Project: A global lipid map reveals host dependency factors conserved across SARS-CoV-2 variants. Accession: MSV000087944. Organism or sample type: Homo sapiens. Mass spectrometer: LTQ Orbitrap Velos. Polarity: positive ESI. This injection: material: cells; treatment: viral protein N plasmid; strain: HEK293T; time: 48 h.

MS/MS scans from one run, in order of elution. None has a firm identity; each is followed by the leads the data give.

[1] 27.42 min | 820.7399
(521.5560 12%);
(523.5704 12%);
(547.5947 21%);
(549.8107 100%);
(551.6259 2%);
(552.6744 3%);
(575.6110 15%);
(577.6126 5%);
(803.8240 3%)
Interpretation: Tentative composition C51H98NO6+. This scan alone may not settle the call. Much of the strong signal is not assigned to this ion.

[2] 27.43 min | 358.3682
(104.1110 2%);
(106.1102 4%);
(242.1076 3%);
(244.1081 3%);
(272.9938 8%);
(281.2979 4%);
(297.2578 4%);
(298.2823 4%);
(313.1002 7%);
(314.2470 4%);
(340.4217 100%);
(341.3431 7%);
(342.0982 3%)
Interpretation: Ion formula C22H48NO2+; adduct and structure open.

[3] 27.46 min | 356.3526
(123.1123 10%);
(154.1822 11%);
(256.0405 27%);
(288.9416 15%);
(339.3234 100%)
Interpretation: Ion formula C22H46NO2+; adduct and structure open.
